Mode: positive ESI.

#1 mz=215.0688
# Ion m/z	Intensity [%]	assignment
80.9486	5
84.9605	14
95.0862	5	C7H11+
111.0449	5	C6H7O2+
132.9038	7
151.9395	6
155.0715	5
157.0262	100	C8H6NaO2+ (C3H6O lost)
176.9406	13
181.1237	4
184.0513	6
198.1507	7
204.9343	5
215.0701	4	C11H12NaO3+ (precursor)
Result: Ion formula probably C11H12NaO3+. Another ion of the same compound would help confirm this. Elutes at 178 s.

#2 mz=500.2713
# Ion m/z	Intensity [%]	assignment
85.0286	100	C4H5O2+
87.0449	4	C4H7O2+
89.0605	18	C4H9O2+
91.0395	5	C3H7O3+
97.0287	33	C5H5O2+
109.0298	8
127.0390	41	C6H7O3+
140.0695	9
145.0515	55
159.1398	5
163.0615	15
303.1844	4
385.3846	5
447.3522	7
Result: Ion formula probably C21H42NO12+. Elutes at 189 s.

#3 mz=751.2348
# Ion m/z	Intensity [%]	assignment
102.0923	23
133.0650	38	C9H9O+
147.0443	61	C9H7O2+
161.0599	100	C10H9O2+
176.0468	18	C10H8O3+•
184.0524	16	C12H8O2+•
191.0702	29	C11H11O3+
193.0863	38	C11H13O3+
215.0680	63	C11H12NaO3+
216.0746	15
368.3596	21
394.1057	18	C22H18O7+•
395.1105	46	C20H20NaO7+
587.1998	27
Result: C40H40NaO13+; most likely C40H40O13 as [M+Na]+. No structure assigned. Elutes at 293 s.

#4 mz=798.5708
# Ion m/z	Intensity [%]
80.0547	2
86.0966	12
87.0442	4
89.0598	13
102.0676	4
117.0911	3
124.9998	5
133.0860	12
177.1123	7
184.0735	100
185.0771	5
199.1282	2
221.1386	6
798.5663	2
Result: Small ions: 133.0860 C6H13O3+, 89.0598 C4H9O2+, 86.0966 C5H12N+. Elutes at 329 s.

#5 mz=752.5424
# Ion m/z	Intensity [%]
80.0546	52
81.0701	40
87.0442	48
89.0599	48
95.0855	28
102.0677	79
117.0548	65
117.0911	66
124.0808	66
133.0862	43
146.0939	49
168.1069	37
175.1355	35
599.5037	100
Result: Small ions: 133.0862 C6H13O3+, 117.0911 C6H13O2+, 117.0548 C5H9O3+, 95.0855 C7H11+, 89.0599 C4H9O2+, 87.0442 C4H7O2+, 81.0701 C6H9+. Often a marker: 133.0862 (polyethylene glycol unit), 89.0599 (polyethylene glycol unit); isomers are possible. Elutes at 359 s.

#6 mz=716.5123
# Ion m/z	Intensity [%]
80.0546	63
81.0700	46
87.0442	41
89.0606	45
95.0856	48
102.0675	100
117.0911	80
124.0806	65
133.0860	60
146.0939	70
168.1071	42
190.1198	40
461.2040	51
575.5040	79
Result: Small ions: 133.0860 C6H13O3+, 117.0911 C6H13O2+, 95.0856 C7H11+, 87.0442 C4H7O2+, 81.0700 C6H9+. Often a marker: 133.0860 (polyethylene glycol unit); isomers are possible. Elutes at 411 s.

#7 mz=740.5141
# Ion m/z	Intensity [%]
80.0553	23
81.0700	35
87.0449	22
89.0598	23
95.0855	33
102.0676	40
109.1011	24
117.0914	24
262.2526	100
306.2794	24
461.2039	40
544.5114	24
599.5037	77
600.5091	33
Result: Small ions: 117.0914 C6H13O2+, 109.1011 C8H13+, 95.0855 C7H11+, 89.0598 C4H9O2+, 81.0700 C6H9+. Often a marker: 89.0598 (polyethylene glycol unit); isomers are possible. Elutes at 418 s.

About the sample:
Species: Zea mays with Bacillus subtilis
Acquired on: Q-Exactive
Study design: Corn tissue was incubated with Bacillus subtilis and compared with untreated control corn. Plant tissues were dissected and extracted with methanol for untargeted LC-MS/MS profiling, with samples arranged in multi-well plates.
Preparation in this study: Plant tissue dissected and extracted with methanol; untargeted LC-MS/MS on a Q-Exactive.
Treatment: Bacillus subtilis inoculation
Extract: methanol
Material: corn plant tissue
Dataset: Corn-Bacillus Interaction V
Keywords: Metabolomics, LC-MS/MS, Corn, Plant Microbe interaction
